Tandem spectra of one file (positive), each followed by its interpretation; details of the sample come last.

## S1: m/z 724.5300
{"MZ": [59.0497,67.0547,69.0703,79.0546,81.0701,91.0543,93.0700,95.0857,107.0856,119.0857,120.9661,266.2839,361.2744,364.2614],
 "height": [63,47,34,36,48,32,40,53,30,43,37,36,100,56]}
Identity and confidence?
Ion formula probably C41H75NO7P+. Likely class: Glycerophospholipids. Retention time: 5.6 min.
Peak assignments: 59.0497 C3H7O+ | 67.0547 C5H7+ | 69.0703 C5H9+ | 79.0546 C6H7+ | 81.0701 C6H9+ | 91.0543 C7H7+ | 93.0700 C7H9+ | 95.0857 C7H11+ | 107.0856 C8H11+ | 119.0857 C9H11+ | 266.2839 C18H36N+ | 361.2744 C23H37O3+ | 364.2614 C18H39NO4P+

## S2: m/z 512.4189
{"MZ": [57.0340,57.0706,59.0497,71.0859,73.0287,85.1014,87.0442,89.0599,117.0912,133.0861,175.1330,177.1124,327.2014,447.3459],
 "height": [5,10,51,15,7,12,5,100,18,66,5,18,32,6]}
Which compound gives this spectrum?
Likely formula C26H54O8 ([M+NH4]+, ion C26H58NO8+). Retention time: 5.5 min.
Structure candidates for C26H54O8 [M+NH4]+, most likely first: Dodecylheptaglycol, CCCCCCCCCCCCOCCOCCOCCOCCOCCOCCOCCO: 47% | CCCCCCCCCCC(C)OCCOCCOCCOCCOCCOCCOCCO (in silico): 3% | none of these: 50%
Peak assignments: 57.0340 C3H5O+ | 57.0706 C4H9+ | 59.0497 C3H7O+ | 71.0859 C5H11+ | 73.0287 C3H5O2+ | 85.1014 C6H13+ | 87.0442 C4H7O2+ | 89.0599 C4H9O2+ | 117.0912 C6H13O2+ | 133.0861 C6H13O3+ | 175.1330 C9H19O3+ | 177.1124 C8H17O4+ | 327.2014 C14H31O8+

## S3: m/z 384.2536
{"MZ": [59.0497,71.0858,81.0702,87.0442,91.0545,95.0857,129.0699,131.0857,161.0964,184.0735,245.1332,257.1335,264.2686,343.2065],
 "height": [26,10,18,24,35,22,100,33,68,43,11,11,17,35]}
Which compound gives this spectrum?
By mass alone: 131.0857 C10H11+, 129.0699 C10H9+, 95.0857 C7H11+, 91.0545 C7H7+, 87.0442 C4H7O2+, 81.0702 C6H9+, 71.0858 C5H11+, 59.0497 C3H7O+. Retention time: 5.4 min.

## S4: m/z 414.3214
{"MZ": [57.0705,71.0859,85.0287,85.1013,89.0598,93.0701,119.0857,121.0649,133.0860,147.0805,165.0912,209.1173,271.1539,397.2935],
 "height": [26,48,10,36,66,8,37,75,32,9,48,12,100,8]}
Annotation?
Tentatively nonoxynol 4, CCCCCCCCCc1ccc(OCCOCCOCCOCCO)cc1 or a related isomer (C23H40O5, [M+NH4]+). Retention time: 5.4 min.
Structure candidates for C23H40O5 [M+NH4]+, most likely first: CCCCCCC(C)(C)c1ccc(OCCOCCOCCOCCO)cc1: 30% | nonoxynol 4, CCCCCCCCCc1ccc(OCCOCCOCCOCCO)cc1: 19% | none of these: 51%
Peak assignments: 57.0705 C4H9+ | 71.0859 C5H11+ | 85.0287 C4H5O2+ | 85.1013 C6H13+ | 93.0701 C7H9+ | 119.0857 C9H11+ | 121.0649 C8H9O+ | 147.0805 C10H11O+ | 165.0912 C10H13O2+ | 209.1173 C12H17O3+ | 271.1539 C14H23O5+ | 397.2935 C23H41O5+ (loss of NH3)

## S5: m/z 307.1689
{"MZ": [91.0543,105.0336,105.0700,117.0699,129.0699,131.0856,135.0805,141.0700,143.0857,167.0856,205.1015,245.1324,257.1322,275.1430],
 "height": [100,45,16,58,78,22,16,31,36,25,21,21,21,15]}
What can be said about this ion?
Likely formula C21H22O2 ([M+H]+, ion C21H23O2+). Retention time: 5.4 min.
Peak assignments: 91.0543 C7H7+ | 105.0336 C7H5O+ | 105.0700 C8H9+ | 117.0699 C9H9+ | 129.0699 C10H9+ | 131.0856 C10H11+ | 135.0805 C9H11O+ | 141.0700 C11H9+ | 143.0857 C11H11+ | 167.0856 C13H11+ | 205.1015 C16H13+ | 245.1324 C19H17+ (loss of C2H6O2) | 257.1322 C20H17+ (loss of CH6O2) | 275.1430 C20H19O+ (loss of CH4O)

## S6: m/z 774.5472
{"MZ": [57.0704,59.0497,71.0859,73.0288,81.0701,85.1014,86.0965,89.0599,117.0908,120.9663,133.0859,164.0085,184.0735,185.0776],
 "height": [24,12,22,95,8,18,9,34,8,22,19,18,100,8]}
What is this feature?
Ion formula probably C45H77NO7P+. A better scan would help confirm this. Retention time: 5.6 min.
Peak assignments: 57.0704 C4H9+ | 59.0497 C3H7O+ | 71.0859 C5H11+ | 73.0288 C3H5O2+ | 81.0701 C6H9+ | 85.1014 C6H13+ | 86.0965 C5H12N+ | 117.0908 C6H13O2+ | 184.0735 C5H15NO4P+

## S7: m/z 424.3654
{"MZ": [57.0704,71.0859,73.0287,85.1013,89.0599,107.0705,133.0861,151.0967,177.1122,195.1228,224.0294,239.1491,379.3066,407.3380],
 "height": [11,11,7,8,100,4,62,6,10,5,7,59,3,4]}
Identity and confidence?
Likely Laureth-5, CCCCCCCCCCCCOCCOCCOCCOCCOCCO or a close isomer (C22H46O6, [M+NH4]+). Retention time: 5.5 min.
Structure candidates for C22H46O6 [M+NH4]+, most likely first: Laureth-5, CCCCCCCCCCCCOCCOCCOCCOCCOCCO: 48% | CCCCCCCCCCC(C)OCCOCCOCCOCCOCCO: 17% | CCCCCCCCCC(CC)OCCOCCOCCOCCOCCO: 9% | CCCCCCCC(CCCC)OCCOCCOCCOCCOCCO: 4% | none of these: 22%
Peak assignments: 57.0704 C4H9+ | 71.0859 C5H11+ | 73.0287 C3H5O2+ | 85.1013 C6H13+ | 151.0967 C6H15O4+ | 195.1228 C8H19O5+ | 239.1491 C10H23O6+ | 407.3380 C22H47O6+ (loss of NH3)

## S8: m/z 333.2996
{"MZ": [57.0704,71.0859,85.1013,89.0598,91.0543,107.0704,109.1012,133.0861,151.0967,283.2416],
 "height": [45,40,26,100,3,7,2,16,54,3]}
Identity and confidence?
Tentatively 2-[2-(2-tridecoxyethoxy)ethoxy]ethanol, CCCCCCCCCCCCCOCCOCCOCCO or a related isomer (C19H40O4, [M+H]+). Retention time: 5.6 min.
Structure candidates for C19H40O4 [M+H]+, most likely first: 2-[2-(2-tridecoxyethoxy)ethoxy]ethanol, CCCCCCCCCCCCCOCCOCCOCCO: 65% | 2-[2-[2-(11-methyldodecoxy)ethoxy]ethoxy]ethanol, CC(C)CCCCCCCCCCOCCOCCOCCO: 4% | none of these: 31%
Peak assignments: 57.0704 C4H9+ | 71.0859 C5H11+ | 85.1013 C6H13+ | 107.0704 C4H11O3+ | 151.0967 C6H15O4+

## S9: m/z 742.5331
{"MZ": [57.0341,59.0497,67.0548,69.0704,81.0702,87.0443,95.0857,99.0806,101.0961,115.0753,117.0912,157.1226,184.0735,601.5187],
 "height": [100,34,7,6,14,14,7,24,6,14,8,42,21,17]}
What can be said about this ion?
By mass alone: 95.0857 C7H11+, 87.0443 C4H7O2+, 81.0702 C6H9+, 69.0704 C5H9+, 67.0548 C5H7+, 59.0497 C3H7O+, 57.0341 C3H5O+. Retention time: 5.6 min.

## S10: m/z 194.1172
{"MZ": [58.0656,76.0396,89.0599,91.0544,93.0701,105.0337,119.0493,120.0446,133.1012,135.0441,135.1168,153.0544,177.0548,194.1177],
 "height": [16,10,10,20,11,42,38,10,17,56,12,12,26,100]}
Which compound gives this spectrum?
Ion formula probably C11H16NO2+. Retention time: 5.6 min.
Peak assignments: 58.0656 C3H8N+ | 76.0396 C2H6NO2+ | 91.0544 C7H7+ | 93.0701 C7H9+ | 105.0337 C7H5O+ (loss of C4H11NO) | 119.0493 C8H7O+ (loss of C3H9NO) | 120.0446 C7H6NO+ (loss of C4H10O) | 133.1012 C10H13+ (loss of CH3NO2) | 135.0441 C8H7O2+ (loss of C3H9N) | 135.1168 C10H15+ (loss of CHNO2) | 194.1177 C11H16NO2+ precursor

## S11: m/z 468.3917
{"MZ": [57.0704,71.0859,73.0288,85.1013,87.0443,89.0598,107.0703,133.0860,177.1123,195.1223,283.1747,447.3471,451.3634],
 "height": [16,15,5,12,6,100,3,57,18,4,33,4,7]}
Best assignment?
Likely formula C24H50O7 ([M+NH4]+, ion C24H54NO7+). Retention time: 5.5 min.
Structure candidates for C24H50O7 [M+NH4]+, most likely first: Hexaethylene glycol monododecyl ether, CCCCCCCCCCCCOCCOCCOCCOCCOCCOCCO: 38% | CCCCCCCCCCC(C)OCCOCCOCCOCCOCCOCCO (in silico): 5% | none of these: 57%
Peak assignments: 57.0704 C4H9+ | 71.0859 C5H11+ | 73.0288 C3H5O2+ | 85.1013 C6H13+ | 87.0443 C4H7O2+ | 283.1747 C12H27O7+ | 451.3634 C24H51O7+ (loss of NH3)

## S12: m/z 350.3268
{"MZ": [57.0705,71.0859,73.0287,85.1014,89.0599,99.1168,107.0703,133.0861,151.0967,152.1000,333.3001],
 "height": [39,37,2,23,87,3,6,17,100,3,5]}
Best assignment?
Tentatively 2-[2-(2-tridecoxyethoxy)ethoxy]ethanol, CCCCCCCCCCCCCOCCOCCOCCO or a related isomer (C19H40O4, [M+NH4]+). Retention time: 5.6 min.
Structure candidates for C19H40O4 [M+NH4]+, most likely first: 2-[2-(2-tridecoxyethoxy)ethoxy]ethanol, CCCCCCCCCCCCCOCCOCCOCCO: 59% | 2-[2-[2-(11-methyldodecoxy)ethoxy]ethoxy]ethanol, CC(C)CCCCCCCCCCOCCOCCOCCO: 7% | none of these: 34%
Peak assignments: 57.0705 C4H9+ | 71.0859 C5H11+ | 85.1014 C6H13+ | 107.0703 C4H11O3+ | 151.0967 C6H15O4+ | 333.3001 C19H41O4+ (loss of NH3)

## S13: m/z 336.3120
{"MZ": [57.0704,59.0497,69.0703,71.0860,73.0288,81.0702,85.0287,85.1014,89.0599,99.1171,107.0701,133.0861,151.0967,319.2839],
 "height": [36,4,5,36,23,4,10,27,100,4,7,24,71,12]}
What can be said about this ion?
Likely Triethylene Glycol Monododecyl Ether, CCCCCCCCCCCCOCCOCCOCCO or a close isomer (C18H38O4, [M+NH4]+). Likely class: Organooxygen compounds. Retention time: 5.5 min.
Structure candidates for C18H38O4 [M+NH4]+, most likely first: Triethylene Glycol Monododecyl Ether, CCCCCCCCCCCCOCCOCCOCCO: 78% | 2-[2-[2-(10-methylundecoxy)ethoxy]ethoxy]ethanol, CC(C)CCCCCCCCCOCCOCCOCCO: 3% | none of these: 19%
Peak assignments: 57.0704 C4H9+ | 59.0497 C3H7O+ | 69.0703 C5H9+ | 71.0860 C5H11+ | 73.0288 C3H5O2+ | 81.0702 C6H9+ | 85.0287 C4H5O2+ | 85.1014 C6H13+ | 99.1171 C7H15+ | 107.0701 C4H11O3+ | 151.0967 C6H15O4+ | 319.2839 C18H39O4+ (loss of NH3)

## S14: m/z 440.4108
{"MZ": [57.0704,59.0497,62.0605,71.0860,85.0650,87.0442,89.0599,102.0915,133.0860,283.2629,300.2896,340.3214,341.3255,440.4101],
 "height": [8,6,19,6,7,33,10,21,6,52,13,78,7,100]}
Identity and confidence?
Likely formula C27H53NO3 ([M+H]+, ion C27H54NO3+). Retention time: 5.5 min.
Structure candidates for C27H53NO3 [M+H]+, most likely first: CCCCCCCCCCCCCCCC(=O)OCCN1C(C)(C)CC(O)CC1(C)C (in silico): 13% | none of these: 87%
Peak assignments: 57.0704 C4H9+ | 59.0497 C3H7O+ | 62.0605 C2H8NO+ | 71.0860 C5H11+ | 85.0650 C5H9O+ | 87.0442 C4H7O2+ | 102.0915 C5H12NO+ | 283.2629 C18H35O2+ | 300.2896 C18H38NO2+ | 340.3214 C21H42NO2+ | 440.4101 C27H54NO3+ precursor

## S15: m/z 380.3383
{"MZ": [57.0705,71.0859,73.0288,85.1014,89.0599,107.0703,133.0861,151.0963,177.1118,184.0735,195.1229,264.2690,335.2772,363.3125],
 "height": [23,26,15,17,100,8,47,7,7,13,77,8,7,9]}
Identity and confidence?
Likely 3,6,9,12-Tetraoxatetracosan-1-ol, CCCCCCCCCCCCOCCOCCOCCOCCO or a close isomer (C20H42O5, [M+NH4]+). Likely class: Organooxygen compounds. Retention time: 5.5 min.
Structure candidates for C20H42O5 [M+NH4]+, most likely first: 3,6,9,12-Tetraoxatetracosan-1-ol, CCCCCCCCCCCCOCCOCCOCCOCCO: 76% | 2-[2-[2-[2-(3-methylundecoxy)ethoxy]ethoxy]ethoxy]ethanol, CCCCCCCCC(C)CCOCCOCCOCCOCCO: 3% | none of these: 21%
Peak assignments: 57.0705 C4H9+ | 71.0859 C5H11+ | 73.0288 C3H5O2+ | 85.1014 C6H13+ | 107.0703 C4H11O3+ | 151.0963 C6H15O4+ | 195.1229 C8H19O5+ | 264.2690 C18H34N+ | 363.3125 C20H43O5+ (loss of NH3)

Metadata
Sample origin: Homo sapiens
Acquired on: Q Exactive
Preparation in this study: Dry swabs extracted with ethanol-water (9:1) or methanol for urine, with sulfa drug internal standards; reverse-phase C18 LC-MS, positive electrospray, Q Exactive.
Clinical group: healthy
Method: C18 positive ESI, Q Exactive
Material: urine
Extract: methanol
Project: Amerindians UrbanizationGradient
